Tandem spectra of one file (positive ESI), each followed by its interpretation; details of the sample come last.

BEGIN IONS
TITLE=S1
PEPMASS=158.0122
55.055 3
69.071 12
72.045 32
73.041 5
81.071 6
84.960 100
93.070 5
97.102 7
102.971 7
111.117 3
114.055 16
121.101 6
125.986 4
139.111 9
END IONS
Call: Formula: undetermined. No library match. RT 732 s. CE 30.

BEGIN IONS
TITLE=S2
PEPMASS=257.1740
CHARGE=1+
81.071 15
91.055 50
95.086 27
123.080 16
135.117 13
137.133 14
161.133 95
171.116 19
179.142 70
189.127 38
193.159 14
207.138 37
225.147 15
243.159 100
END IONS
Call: Neutral losses: CH2O2 + H2O to 193.159. Fragments: 207.138 C13H19O2+, 161.133 C12H17+, 95.086 C7H11+, 91.055 C7H7+. Composition C14H25O4+; not identified further. Confidence 1.00. RT 733 s. CE 30.

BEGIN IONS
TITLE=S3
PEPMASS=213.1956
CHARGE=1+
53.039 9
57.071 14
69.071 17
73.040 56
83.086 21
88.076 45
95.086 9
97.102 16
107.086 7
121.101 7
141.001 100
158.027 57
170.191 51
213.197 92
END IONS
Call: Neutral losses: HNCO to 170.191. Main product ions: 170.191 C11H24N+, 88.076 C4H10NO+, 83.086 C6H11+, 73.040 C2H5N2O+. C12H25N2O+; most likely C12H24N2O as [M+H]+. No structure assigned. Confidence 0.79. RT 736 s. CE 30.
Possible structures for C12H24N2O [M+H]+ (probability): 0.11 CCCCCCCCC=CCNC(N)=O (in silico); 0.03 5-nonyl-4,5-dihydro-1,3-oxazol-2-amine, CCCCCCCCCC1CN=C(N)O1; 0.86 something else

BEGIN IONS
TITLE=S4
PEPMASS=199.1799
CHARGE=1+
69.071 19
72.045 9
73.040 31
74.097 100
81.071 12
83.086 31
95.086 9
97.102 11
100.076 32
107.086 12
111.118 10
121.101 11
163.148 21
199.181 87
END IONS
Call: Peaks explained: 100.076 C5H10NO+, 83.086 C6H11+, 81.071 C6H9+, 74.097 C4H12N+, 73.040 C2H5N2O+, 69.071 C5H9+. C11H23N2O+; most likely C11H22N2O as [M+H]+. No structure assigned. Confidence 0.89. RT 732 s. CE 30.
Possible structures for C11H22N2O [M+H]+ (probability): 0.10 3-cyclohexyl-1,1-diethylurea, CCN(CC)C(=O)NC1CCCCC1; 0.90 something else

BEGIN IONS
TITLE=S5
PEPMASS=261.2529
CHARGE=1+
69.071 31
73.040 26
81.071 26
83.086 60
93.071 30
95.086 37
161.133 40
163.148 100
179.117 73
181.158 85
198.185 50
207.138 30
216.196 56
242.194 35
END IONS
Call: Neutral losses: C2H7N to 216.196. Formula: undetermined. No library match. RT 732 s. CE 30.

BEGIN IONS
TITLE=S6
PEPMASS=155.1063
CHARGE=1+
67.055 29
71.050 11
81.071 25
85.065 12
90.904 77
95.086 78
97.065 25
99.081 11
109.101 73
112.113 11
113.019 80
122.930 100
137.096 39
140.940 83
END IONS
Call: Neutral losses: H2O to 137.096, CH2O2 to 109.101, C2H4O2 to 95.086. Fragment formulas: 137.096 C9H13O+, 109.101 C8H13+, 95.086 C7H11+. C9H15O2+; most likely C9H14O2 as [M+H]+. No structure assigned. RT 736 s. CE 30.

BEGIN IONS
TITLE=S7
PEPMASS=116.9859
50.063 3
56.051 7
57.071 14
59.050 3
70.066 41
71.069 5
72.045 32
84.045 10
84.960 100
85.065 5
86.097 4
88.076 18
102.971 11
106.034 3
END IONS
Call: Neutral losses: CH4O to 84.960. Formula: undetermined. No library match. RT 736 s. CE 30.

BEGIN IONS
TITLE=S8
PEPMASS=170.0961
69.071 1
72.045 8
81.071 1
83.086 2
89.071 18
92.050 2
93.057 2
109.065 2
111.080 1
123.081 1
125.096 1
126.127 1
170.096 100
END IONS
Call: Neutral losses: C6H6 to 92.050. Main product ions: 92.050 C6H6N+, 81.071 C6H9+. Composition C12H12N+; not identified further. RT 724 s. CE 30.

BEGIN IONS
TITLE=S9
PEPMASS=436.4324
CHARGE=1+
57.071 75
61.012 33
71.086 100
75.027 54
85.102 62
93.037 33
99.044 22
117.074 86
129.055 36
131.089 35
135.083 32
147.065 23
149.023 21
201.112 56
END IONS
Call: Low-mass fragments fit 129.055 C6H9O3+, 85.102 C6H13+, 71.086 C5H11+. Formula: undetermined. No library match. RT 735 s. CE 30.

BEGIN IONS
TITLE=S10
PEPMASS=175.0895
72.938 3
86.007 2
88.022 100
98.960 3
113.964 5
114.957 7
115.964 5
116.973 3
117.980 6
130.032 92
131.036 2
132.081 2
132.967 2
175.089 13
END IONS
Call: Neutral losses: C2H7N to 130.032. Main product ions: 130.032 C5H8NOS+, 88.022 C3H6NS+. C7H15N2OS+; most likely C7H14N2OS as [M+H]+. No structure assigned. Confidence 0.89. RT 724 s. CE 30.
Possible structures for C7H14N2OS [M+H]+ (probability): 0.37 N,N-dimethylmorpholine-4-carbothioamide, CN(C)C(=S)N1CCOCC1; 0.63 something else

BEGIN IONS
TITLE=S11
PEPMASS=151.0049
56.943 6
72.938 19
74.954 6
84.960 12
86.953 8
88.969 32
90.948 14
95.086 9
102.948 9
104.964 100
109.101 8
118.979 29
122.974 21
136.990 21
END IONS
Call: Reads as inorganic or metal-containing ion. Confidence 0.80. RT 730 s. CE 30.

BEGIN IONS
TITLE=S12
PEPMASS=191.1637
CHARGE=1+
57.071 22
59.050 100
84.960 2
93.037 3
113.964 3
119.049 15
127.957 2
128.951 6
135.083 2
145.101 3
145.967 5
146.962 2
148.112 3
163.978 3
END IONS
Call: C10H23O3+; most likely C10H22O3 as [M+H]+. No structure assigned. Class: Organooxygen compounds. This scan alone may not settle the call. Confidence 0.78. RT 737 s. CE 30.
Possible structures for C10H22O3 [M+H]+ (probability): 0.07 1-(1-butoxypropan-2-yloxy)propan-2-ol, CCCCOCC(C)OCC(C)O; 0.03 3-(3-butoxypropoxy)propan-1-ol, CCCCOCCCOCCCO (in silico); 0.90 something else

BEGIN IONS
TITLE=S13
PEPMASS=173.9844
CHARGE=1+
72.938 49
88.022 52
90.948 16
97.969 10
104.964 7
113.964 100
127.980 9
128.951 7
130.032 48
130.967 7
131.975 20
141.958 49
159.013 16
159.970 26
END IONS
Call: Reads as inorganic or metal-containing ion. Confidence 0.80. RT 730 s. CE 30.

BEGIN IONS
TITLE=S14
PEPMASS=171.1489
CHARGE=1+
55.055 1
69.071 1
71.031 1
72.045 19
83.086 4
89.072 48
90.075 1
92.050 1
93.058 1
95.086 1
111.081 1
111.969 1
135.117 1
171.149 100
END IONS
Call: Fragments: 89.072 C3H9N2O+, 72.045 C3H6NO+. [M+H]+ of C9H18N2O; best candidate, uncertain: 3-Cyclohexyl-1,1-dimethylurea, CN(C)C(=O)NC1CCCCC1. Confidence 0.66. RT 727 s. CE 30.
Possible structures for C9H18N2O [M+H]+ (probability): 0.66 3-Cyclohexyl-1,1-dimethylurea, CN(C)C(=O)NC1CCCCC1; 0.34 something else

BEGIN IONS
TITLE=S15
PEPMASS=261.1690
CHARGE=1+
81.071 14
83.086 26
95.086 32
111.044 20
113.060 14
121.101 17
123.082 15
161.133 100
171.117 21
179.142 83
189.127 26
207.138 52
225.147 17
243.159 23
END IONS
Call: Neutral losses: H2O to 243.159, 3 H2O to 207.138. Fragments: 207.138 C13H19O2+, 161.133 C12H17+. Tentatively 3-hydroxytridecanedioic acid, O=C(O)CCCCCCCCCC(O)CC(=O)O or a related isomer (C13H24O5, [M+H]+). Confidence 0.50. RT 728 s. CE 30.
Possible structures for C13H24O5 [M+H]+ (probability): 0.38 3-hydroxytridecanedioic acid, O=C(O)CCCCCCCCCC(O)CC(=O)O; 0.04 2-hydroxytridecanedioic acid, O=C(O)CCCCCCCCCCC(O)C(=O)O; 0.58 something else

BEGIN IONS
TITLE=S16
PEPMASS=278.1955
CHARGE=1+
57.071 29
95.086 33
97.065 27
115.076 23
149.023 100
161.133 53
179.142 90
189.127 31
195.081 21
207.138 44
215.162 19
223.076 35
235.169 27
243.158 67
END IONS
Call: Best ion formula, uncertain: C13H28NO5+. This ion alone may not settle the call. RT 728 s. CE 30.

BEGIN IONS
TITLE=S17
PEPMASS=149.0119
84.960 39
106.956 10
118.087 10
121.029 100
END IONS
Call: Reads as inorganic or metal-containing ion. This scan alone may not settle the call. Confidence 0.78. RT 731 s. CE 30.

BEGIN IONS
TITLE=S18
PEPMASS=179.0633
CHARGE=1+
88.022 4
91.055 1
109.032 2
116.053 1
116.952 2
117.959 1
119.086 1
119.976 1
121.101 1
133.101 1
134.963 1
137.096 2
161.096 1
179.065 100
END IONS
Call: Low-mass fragments fit 119.086 C9H11+, 91.055 C7H7+. Often a marker: 91.055 (benzyl or tropylium); isomers are possible. Formula: undetermined. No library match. RT 728 s. CE 30.

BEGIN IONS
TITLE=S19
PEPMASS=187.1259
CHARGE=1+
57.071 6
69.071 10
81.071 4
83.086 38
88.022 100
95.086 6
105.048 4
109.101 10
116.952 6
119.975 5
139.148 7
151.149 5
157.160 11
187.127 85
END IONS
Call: Assigned ions: 88.022 C3H6NS+, 83.086 C6H11+, 69.071 C5H9+. Best ion formula, uncertain: C9H19N2S+. Confidence 0.68. RT 728 s. CE 30.
Possible structures for C9H18N2S [M+H]+ (probability): 0.41 3-cyclohexyl-1,1-dimethylthiourea, CN(C)C(=S)NC1CCCCC1; 0.59 something else

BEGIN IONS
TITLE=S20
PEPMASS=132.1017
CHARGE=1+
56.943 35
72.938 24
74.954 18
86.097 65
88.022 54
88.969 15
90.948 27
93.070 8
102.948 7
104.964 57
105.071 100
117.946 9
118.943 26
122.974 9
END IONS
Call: Neutral losses: CH2O2 to 86.097. Composition C6H14NO2+; not identified further. Some main peaks are unassigned, so the spectrum may be mixed. RT 735 s. CE 30.

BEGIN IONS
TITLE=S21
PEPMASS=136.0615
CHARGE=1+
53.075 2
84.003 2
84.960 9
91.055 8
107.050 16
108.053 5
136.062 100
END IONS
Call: Best ion formula, uncertain: C5H6N5+. This scan alone may not settle the call. RT 725 s. CE 30.

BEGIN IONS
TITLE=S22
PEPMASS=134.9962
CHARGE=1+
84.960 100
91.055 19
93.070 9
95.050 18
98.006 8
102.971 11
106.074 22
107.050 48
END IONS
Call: Neutral losses: CH4O to 102.971. Formula: undetermined. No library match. RT 733 s. CE 30.

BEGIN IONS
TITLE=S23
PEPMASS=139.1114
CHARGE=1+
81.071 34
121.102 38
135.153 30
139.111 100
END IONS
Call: Neutral losses: H2O to 121.102. Assigned ions: 121.102 C9H13+, 81.071 C6H9+. C9H15O+; most likely C9H14O as [M+H]+. No structure assigned. Confidence 0.78. RT 729 s. CE 30.
Possible structures for C9H14O [M+H]+ (probability): 0.37 CC(C)C1C=CC(=O)CC1; 0.06 bicyclo[3.3.1]non-2-en-1-ol, OC12C=CCC(CCC1)C2; 0.05 6-ethenylbicyclo[4.1.0]heptan-2-ol, C=CC12CCCC(O)C1C2; 0.52 something else

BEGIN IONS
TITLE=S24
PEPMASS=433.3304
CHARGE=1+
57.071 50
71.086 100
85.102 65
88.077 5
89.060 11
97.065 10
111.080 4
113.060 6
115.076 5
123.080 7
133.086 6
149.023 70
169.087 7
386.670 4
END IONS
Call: Main product ions: 149.023 C8H5O3+, 85.102 C6H13+, 71.086 C5H11+. C27H45O4+; most likely C27H44O4 as [M+H]+. No structure assigned. Class: Benzene and substituted derivatives. Confidence 0.90. RT 733 s. CE 30.
Possible structures for C27H44O4 [M+H]+ (probability): 0.14 CC(C)CCCCCCCOC(=O)c1ccccc1C(=O)OCCCCCCC(C)C; 0.09 2-O-decyl 1-O-nonyl benzene-1,2-dicarboxylate, CCCCCCCCCCOC(=O)c1ccccc1C(=O)OCCCCCCCCC; 0.77 something else

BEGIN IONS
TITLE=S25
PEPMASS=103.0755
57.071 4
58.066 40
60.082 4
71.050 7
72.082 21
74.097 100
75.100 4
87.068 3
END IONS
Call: Best ion formula, uncertain: C5H11O2+. RT 726 s. CE 30.

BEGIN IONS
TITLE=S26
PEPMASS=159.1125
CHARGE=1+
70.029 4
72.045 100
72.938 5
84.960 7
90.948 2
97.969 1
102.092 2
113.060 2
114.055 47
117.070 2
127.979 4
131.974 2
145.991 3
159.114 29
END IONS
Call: Neutral losses: C2H7N to 114.055. Fragment formulas: 114.055 C5H8NO2+, 72.045 C3H6NO+. [M+H]+ of C7H14N2O2; best candidate, uncertain: N,N-dimethylmorpholine-4-carboxamide, CN(C)C(=O)N1CCOCC1. Confidence 0.55. RT 727 s. CE 30.
Possible structures for C7H14N2O2 [M+H]+ (probability): 0.55 N,N-dimethylmorpholine-4-carboxamide, CN(C)C(=O)N1CCOCC1; 0.45 something else

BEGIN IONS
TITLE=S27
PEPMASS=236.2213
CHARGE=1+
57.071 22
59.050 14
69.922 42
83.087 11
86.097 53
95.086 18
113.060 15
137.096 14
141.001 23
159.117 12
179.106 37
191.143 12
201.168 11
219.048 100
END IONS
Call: Formula: undetermined. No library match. RT 733 s. CE 30.

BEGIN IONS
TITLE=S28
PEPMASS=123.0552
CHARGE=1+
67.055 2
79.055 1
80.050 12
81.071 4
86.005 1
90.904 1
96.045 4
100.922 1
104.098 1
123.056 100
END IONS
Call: Neutral losses: HCN to 96.045, HNCO to 80.050. Main product ions: 96.045 C5H6NO+, 80.050 C5H6N+, 67.055 C5H7+. Likely Nicotinamide, NC(=O)c1cccnc1 (C6H6N2O, [M+H]+). Class: Pyridines and derivatives. Confidence 0.87. RT 728 s. CE 30.
Possible structures for C6H6N2O [M+H]+ (probability): 0.87 Nicotinamide, NC(=O)c1cccnc1; 0.06 Isonicotinamide, NC(=O)c1ccncc1; 0.07 something else

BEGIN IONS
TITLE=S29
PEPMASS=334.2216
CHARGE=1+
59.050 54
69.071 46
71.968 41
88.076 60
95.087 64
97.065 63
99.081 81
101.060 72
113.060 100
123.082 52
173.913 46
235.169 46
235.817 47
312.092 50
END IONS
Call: Main product ions: 113.060 C6H9O2+, 101.060 C5H9O2+, 99.081 C6H11O+, 97.065 C6H9O+, 88.076 C4H10NO+, 59.050 C3H7O+. Best ion formula, uncertain: C16H32NO6+. Confidence 0.88. RT 729 s. CE 30.

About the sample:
Source: Homo sapiens
MS platform: Agilent 6545 QTOF
Strain: MDA-MB-231
Genotype: control (empty vector)
Material: breast cancer cells
Extract: 80% methanol
This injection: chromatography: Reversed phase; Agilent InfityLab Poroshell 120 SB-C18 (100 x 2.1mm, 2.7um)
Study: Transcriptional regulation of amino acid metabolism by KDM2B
